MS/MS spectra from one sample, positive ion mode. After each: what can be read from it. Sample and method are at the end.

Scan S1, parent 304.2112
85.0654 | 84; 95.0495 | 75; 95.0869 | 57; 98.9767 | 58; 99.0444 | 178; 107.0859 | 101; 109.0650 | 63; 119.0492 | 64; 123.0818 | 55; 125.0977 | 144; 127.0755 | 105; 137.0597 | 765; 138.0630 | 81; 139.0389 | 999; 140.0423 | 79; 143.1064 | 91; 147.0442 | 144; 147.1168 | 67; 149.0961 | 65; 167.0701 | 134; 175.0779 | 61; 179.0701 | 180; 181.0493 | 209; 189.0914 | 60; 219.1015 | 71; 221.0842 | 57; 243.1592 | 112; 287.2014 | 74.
Tentative composition C15H30NO5+. This scan alone may not settle the call. (p = 0.66). Retention time: 145 s.
Fragment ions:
- 243.1592: C13H23O4+ (C2H7NO lost)
- 167.0701: C9H11O3+
- 149.0961: C10H13O+
- 147.1168: C11H15+
- 147.0442: C9H7O2+
- 143.1064: C8H15O2+
- 139.0389: C7H7O3+
- 137.0597: C8H9O2+
- 127.0755: C7H11O2+
- 119.0492: C8H7O+
- 109.0650: C7H9O+
- 107.0859: C8H11+
- 99.0444: C5H7O2+
- 95.0495: C6H7O+
- 85.0654: C5H9O+
Structure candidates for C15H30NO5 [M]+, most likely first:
- C[N+](C)(CCO)CCOC(=O)CCCCCCCC(=O)O (in silico), p=11%
- none of these, p=89%

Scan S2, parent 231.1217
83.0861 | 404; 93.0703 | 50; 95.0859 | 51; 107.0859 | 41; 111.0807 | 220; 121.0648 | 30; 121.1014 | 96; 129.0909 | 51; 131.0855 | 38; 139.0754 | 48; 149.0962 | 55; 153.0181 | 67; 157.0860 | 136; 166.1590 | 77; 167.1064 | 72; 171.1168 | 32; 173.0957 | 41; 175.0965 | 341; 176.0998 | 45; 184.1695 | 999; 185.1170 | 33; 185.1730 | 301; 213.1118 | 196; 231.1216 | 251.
C11H19O5+; most likely C11H18O5 as [M+H]+. No structure assigned. Retention time: 138 s.

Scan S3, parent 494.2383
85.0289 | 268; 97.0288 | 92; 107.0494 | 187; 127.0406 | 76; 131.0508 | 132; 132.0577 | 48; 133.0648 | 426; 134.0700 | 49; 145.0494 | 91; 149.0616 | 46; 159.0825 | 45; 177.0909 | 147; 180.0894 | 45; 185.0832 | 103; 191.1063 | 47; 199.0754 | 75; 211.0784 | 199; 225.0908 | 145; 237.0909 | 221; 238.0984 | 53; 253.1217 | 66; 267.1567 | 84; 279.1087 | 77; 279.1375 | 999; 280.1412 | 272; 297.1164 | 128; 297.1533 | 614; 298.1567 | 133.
C25H36NO9+; most likely C25H32O9 as [M+NH4]+. No structure assigned. (p = 0.96). Retention time: 136 s.
Fragment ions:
- 297.1533: C12H25O8+
- 279.1087: C11H19O8+
- 253.1217: C17H17O2+
- 237.0909: C16H13O2+
- 225.0908: C15H13O2+
- 199.0754: C13H11O2+
- 191.1063: C12H15O2+
- 185.0832: C12H11NO+•
- 177.0909: C11H13O2+
- 145.0494: C6H9O4+
- 133.0648: C9H9O+
- 107.0494: C7H7O+
- 97.0288: C5H5O2+
- 85.0289: C4H5O2+

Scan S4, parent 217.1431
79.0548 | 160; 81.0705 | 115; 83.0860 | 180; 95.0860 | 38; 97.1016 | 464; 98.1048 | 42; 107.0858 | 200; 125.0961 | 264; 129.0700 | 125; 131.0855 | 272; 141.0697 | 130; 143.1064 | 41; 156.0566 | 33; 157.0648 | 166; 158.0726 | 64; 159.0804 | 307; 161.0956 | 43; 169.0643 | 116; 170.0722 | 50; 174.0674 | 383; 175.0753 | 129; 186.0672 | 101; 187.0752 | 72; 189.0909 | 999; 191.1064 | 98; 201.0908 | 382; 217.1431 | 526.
C11H21O4+; most likely C11H20O4 as [M+H]+. No structure assigned. Much of the strong signal is not assigned to this ion. Retention time: 139 s.

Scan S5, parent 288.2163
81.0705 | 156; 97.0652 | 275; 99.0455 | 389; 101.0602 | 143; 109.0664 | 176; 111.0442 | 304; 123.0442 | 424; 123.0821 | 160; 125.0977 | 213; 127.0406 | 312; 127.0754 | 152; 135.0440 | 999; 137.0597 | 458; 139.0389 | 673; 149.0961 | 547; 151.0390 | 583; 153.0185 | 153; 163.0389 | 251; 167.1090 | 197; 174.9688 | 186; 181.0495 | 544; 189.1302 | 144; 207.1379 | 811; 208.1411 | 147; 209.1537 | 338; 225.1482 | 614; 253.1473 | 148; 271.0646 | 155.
C15H30NO4+; most likely C15H26O4 as [M+NH4]+. No structure assigned. This scan alone may not settle the call. (p = 0.73). Retention time: 146 s.
Fragment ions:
- 225.1482: C13H21O3+ (C2H9NO lost)
- 209.1537: C13H21O2+ (C2H9NO2 lost)
- 207.1379: C13H19O2+ (C2H11NO2 lost)
- 149.0961: C10H13O+
- 139.0389: C7H7O3+
- 137.0597: C8H9O2+
- 135.0440: C8H7O2+
- 127.0754: C7H11O2+
- 123.0442: C7H7O2+
- 111.0442: C6H7O2+
- 101.0602: C5H9O2+
- 97.0652: C6H9O+
- 81.0705: C6H9+

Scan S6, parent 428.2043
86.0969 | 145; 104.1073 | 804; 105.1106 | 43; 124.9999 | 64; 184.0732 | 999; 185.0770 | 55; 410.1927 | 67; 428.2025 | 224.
Probably LPC 9:1;O2, C17H34NO9P, as [M+H]+. (p = 0.77). Retention time: 136 s.
Fragment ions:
- 428.2025: C17H35NO9P+ (precursor)
- 410.1927: C17H33NO8P+ (H2O lost)
- 184.0732: C5H15NO4P+
- 124.9999: C2H6O4P+
- 104.1073: C5H14NO+
- 86.0969: C5H12N+

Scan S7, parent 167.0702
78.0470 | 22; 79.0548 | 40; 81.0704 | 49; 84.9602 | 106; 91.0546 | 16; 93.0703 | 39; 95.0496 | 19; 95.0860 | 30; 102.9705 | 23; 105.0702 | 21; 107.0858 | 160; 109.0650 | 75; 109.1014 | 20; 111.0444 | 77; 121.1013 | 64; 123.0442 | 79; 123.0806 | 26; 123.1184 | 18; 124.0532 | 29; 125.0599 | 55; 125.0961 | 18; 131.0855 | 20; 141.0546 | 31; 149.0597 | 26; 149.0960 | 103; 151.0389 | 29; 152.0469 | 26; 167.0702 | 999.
C9H11O3+; most likely C9H10O3 as [M+H]+. No structure assigned. (p = 0.83). Retention time: 143 s.
Fragment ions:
- 167.0702: C9H11O3+ (precursor)
- 152.0469: C8H8O3+•
- 151.0389: C8H7O3+ (CH4 lost)
- 149.0597: C9H9O2+ (H2O lost)
- 141.0546: C7H9O3+ (C2H2 lost)
- 125.0599: C7H9O2+ (C2H2O lost)
- 123.0442: C7H7O2+ (C2H4O lost)
- 111.0444: C6H7O2+ (C3H4O lost)
- 109.0650: C7H9O+ (C2H2O2 lost)
- 105.0702: C8H9+ (CH2O3 lost)
- 95.0860: C7H11+ (C2O3 lost)
- 95.0496: C6H7O+ (C3H4O2 lost)
- 93.0703: C7H9+ (C2H2O3 lost)
- 91.0546: C7H7+ (C2H4O3 lost)
- 81.0704: C6H9+ (C3H2O3 lost)
- 79.0548: C6H7+ (C3H4O3 lost)
- 78.0470: C6H6+•

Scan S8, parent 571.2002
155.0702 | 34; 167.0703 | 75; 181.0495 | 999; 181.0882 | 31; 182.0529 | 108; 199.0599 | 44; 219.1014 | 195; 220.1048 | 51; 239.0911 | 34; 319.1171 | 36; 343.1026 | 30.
C26H35O14+; most likely C26H34O14 as [M+H]+. No structure assigned. (p = 0.88). Retention time: 137 s.
Fragment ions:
- 219.1014: C13H15O3+
- 199.0599: C9H11O5+
- 181.0495: C9H9O4+
- 167.0703: C9H11O3+

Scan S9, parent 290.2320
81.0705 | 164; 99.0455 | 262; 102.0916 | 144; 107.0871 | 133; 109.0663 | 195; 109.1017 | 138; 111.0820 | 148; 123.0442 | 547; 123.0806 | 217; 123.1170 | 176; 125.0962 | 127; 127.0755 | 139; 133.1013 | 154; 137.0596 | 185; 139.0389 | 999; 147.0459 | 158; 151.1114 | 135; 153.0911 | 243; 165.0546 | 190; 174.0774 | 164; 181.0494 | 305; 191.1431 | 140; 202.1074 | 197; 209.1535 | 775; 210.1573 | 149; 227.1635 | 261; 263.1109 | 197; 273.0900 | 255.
Ion formula C15H32NO4+; adduct and structure open. This scan alone may not settle the call. Retention time: 144 s.

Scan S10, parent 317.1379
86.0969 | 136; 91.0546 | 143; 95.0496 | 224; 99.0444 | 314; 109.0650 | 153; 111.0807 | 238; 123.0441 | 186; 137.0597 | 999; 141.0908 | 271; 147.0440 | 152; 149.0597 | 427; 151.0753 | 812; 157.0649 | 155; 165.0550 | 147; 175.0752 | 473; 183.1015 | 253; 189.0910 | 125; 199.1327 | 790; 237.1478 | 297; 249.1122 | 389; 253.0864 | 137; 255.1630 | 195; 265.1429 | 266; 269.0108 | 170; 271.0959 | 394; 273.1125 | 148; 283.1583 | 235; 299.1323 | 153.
Losses from the precursor: C2H6O to 271.0959. Small ions: 123.0441 C7H7O2+, 111.0807 C7H11O+, 109.0650 C7H9O+, 99.0444 C5H7O2+, 95.0496 C6H7O+, 91.0546 C7H7+, 86.0969 C5H12N+. No formula scored well. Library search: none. Retention time: 139 s.

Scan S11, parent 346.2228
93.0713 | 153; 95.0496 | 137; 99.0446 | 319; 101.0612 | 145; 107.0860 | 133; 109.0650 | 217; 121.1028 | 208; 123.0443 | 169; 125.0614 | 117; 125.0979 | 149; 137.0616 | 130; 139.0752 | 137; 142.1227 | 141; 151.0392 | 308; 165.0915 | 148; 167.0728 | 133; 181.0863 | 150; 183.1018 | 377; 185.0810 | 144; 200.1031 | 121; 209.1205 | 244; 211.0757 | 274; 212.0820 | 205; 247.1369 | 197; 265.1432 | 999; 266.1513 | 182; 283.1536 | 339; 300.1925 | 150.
Tentative composition C17H32NO6+. This scan alone may not settle the call. (p = 0.70). Retention time: 147 s.
Fragment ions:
- 283.1536: C15H23O5+ (C2H9NO lost)
- 266.1513: C15H22O4+•
- 265.1432: C15H21O4+ (C2H11NO2 lost)
- 185.0810: C9H13O4+
- 183.1018: C10H15O3+
- 181.0863: C10H13O3+
- 167.0728: C12H9N+•
- 165.0915: C10H13O2+
- 151.0392: C8H7O3+
- 139.0752: C8H11O2+
- 123.0443: C7H7O2+
- 109.0650: C7H9O+
- 107.0860: C8H11+
- 99.0446: C5H7O2+
- 95.0496: C6H7O+

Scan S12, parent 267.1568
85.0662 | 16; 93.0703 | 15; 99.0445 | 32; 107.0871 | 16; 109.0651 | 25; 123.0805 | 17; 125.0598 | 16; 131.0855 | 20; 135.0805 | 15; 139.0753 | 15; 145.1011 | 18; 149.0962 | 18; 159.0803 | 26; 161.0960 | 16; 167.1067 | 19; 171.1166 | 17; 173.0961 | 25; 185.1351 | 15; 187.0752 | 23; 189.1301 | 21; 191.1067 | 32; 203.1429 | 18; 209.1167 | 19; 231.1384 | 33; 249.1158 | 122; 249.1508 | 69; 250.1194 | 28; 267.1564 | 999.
Tentative composition C13H24NaO4+. This spectrum alone may not be enough to confirm it. Retention time: 138 s.

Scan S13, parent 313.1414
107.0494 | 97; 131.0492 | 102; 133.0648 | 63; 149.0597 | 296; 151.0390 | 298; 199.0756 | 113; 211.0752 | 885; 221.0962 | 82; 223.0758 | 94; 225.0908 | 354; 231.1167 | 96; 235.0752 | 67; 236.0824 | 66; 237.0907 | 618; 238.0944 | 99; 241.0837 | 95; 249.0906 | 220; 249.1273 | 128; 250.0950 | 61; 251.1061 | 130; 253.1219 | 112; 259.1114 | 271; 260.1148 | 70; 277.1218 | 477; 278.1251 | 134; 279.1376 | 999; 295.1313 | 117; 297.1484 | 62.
Likely metal adduct ion. (p = 0.61). Retention time: 141 s.

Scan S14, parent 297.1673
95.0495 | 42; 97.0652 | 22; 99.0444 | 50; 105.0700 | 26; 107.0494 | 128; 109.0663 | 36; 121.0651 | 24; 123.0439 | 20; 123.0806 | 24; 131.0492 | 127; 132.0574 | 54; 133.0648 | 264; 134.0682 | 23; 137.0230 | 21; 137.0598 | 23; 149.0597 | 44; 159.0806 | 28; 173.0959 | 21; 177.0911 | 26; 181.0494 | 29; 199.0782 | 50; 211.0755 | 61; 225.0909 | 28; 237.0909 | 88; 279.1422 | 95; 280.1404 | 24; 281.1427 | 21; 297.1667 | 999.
Small ions: 105.0700 C8H9+, 99.0444 C5H7O2+, 97.0652 C6H9O+, 95.0495 C6H7O+. No formula scored well. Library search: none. Retention time: 134 s.

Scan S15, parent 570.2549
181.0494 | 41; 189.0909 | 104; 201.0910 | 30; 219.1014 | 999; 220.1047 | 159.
[M+NH4]+ of C27H36O12; a weak lead is 5'-Methoxyisolariciresinol 3alpha-O-beta-glucopyranoside, COc1cc2c(cc1O)C(c1cc(OC)c(O)c(OC)c1)C(COC1OC(CO)C(O)C(O)C1O)C(CO)C2 or something close to it. (p = 0.53). Retention time: 142 s.
Fragment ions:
- 219.1014: C13H15O3+
- 189.0909: C12H13O2+
- 181.0494: C9H9O4+
Structure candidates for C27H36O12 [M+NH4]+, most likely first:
- 5'-Methoxyisolariciresinol 3alpha-O-beta-glucopyranoside, COc1cc2c(cc1O)C(c1cc(OC)c(O)c(OC)c1)C(COC1OC(CO)C(O)C(O)C1O)C(CO)C2, p=18%
- Lyoniside, COc1cc(C2c3c(cc(OC)c(O)c3OC)CC(CO)C2COC2OCC(O)C(O)C2O)cc(OC)c1O, p=13%
- none of these, p=69%

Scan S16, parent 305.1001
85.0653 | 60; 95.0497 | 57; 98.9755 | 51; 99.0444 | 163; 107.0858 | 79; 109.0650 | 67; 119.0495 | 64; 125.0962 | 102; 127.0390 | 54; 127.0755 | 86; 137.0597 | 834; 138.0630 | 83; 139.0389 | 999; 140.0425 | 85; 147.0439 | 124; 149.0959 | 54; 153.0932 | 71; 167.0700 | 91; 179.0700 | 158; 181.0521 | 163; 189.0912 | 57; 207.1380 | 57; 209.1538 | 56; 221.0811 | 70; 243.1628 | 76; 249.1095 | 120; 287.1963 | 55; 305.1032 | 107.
[M+H]+ of C16H16O6; a weak lead is Symplocosidin, COc1cc(C2Oc3cc(O)cc(O)c3CC2O)ccc1O or something close to it. (p = 0.51). Retention time: 144 s.
Fragment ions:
- 305.1032: C16H17O6+ (precursor)
- 221.0811: C12H13O4+ (C4H4O2 lost)
- 189.0912: C12H13O2+
- 179.0700: C10H11O3+
- 167.0700: C9H11O3+
- 149.0959: C10H13O+
- 147.0439: C9H7O2+
- 139.0389: C7H7O3+
- 137.0597: C8H9O2+
- 127.0755: C7H11O2+
- 127.0390: C6H7O3+
- 119.0495: C8H7O+
- 109.0650: C7H9O+
- 107.0858: C8H11+
- 99.0444: C5H7O2+
- 95.0497: C6H7O+
- 85.0653: C5H9O+
Structure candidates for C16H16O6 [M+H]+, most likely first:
- Symplocosidin, COc1cc(C2Oc3cc(O)cc(O)c3CC2O)ccc1O, p=34%
- 4'-O-Methylcatechin, COc1ccc(C2Oc3cc(O)cc(O)c3CC2O)cc1O, p=19%
- Meciadanol, COC1Cc2c(O)cc(O)cc2OC1c1ccc(O)c(O)c1, p=3%
- none of these, p=44%

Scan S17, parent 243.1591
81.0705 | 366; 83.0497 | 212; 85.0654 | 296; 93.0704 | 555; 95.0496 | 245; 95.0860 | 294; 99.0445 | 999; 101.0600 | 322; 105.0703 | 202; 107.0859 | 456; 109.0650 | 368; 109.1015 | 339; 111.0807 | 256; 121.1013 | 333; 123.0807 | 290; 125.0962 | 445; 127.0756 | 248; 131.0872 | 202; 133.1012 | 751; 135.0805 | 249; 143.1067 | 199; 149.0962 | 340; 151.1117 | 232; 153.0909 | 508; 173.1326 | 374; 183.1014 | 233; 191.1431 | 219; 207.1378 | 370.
C13H23O4+; most likely C13H22O4 as [M+H]+. No structure assigned. (p = 0.89). Retention time: 145 s.
Fragment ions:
- 207.1378: C13H19O2+ (2 H2O lost)
- 183.1014: C10H15O3+ (C3H8O lost)
- 153.0909: C9H13O2+ (C4H10O2 lost)
- 151.1117: C10H15O+ (C3H8O3 lost)
- 149.0962: C10H13O+ (C3H10O3 lost)
- 143.1067: C8H15O2+
- 133.1012: C10H13+
- 127.0756: C7H11O2+
- 111.0807: C7H11O+
- 109.1015: C8H13+
- 109.0650: C7H9O+
- 107.0859: C8H11+
- 105.0703: C8H9+
- 101.0600: C5H9O2+
- 99.0445: C5H7O2+
- 95.0860: C7H11+
- 95.0496: C6H7O+
- 93.0704: C7H9+
- 85.0654: C5H9O+
- 83.0497: C5H7O+
- 81.0705: C6H9+

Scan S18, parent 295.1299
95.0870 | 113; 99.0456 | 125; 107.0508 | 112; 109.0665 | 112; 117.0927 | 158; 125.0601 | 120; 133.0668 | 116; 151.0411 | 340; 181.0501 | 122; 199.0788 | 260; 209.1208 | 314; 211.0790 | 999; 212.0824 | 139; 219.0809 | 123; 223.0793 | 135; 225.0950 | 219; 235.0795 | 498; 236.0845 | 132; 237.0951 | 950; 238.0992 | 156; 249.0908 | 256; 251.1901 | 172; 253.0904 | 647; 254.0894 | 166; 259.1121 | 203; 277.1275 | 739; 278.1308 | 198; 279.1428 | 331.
Small ions: 125.0601 C7H9O2+. No formula scored well. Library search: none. Retention time: 146 s.

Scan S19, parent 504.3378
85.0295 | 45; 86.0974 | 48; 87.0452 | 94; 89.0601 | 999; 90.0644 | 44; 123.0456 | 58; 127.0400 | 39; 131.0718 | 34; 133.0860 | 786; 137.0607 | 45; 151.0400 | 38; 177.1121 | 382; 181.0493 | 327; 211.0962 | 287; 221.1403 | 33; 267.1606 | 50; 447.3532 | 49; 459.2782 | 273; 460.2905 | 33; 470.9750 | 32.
C22H50NO11+; most likely C22H46O11 as [M+NH4]+. No structure assigned. Likely class: Organooxygen compounds. (p = 0.80). Retention time: 136 s.
Fragment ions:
- 459.2782: C20H43O11+ (C2H7N lost)
- 211.0962: C11H15O4+
- 181.0493: C9H9O4+
- 177.1121: C8H17O4+
- 137.0607: C8H9O2+
- 133.0860: C6H13O3+
- 89.0601: C4H9O2+
Structure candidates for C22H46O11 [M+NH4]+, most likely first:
- CCOCCOCCOCCOCCOCCOCCOCCOCCOCCOCCO, p=13%
- OCCOCCOCCOCCOCCCCOCCOCCOCCOCCOCCO, p=8%
- none of these, p=79%

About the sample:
Species: Homo sapiens
Acquired on: Q Exactive
Preparation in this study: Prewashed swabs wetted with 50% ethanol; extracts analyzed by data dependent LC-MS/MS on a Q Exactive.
Sample metadata: extract: 50% ethanol swab; material: skin and surface swab
Project: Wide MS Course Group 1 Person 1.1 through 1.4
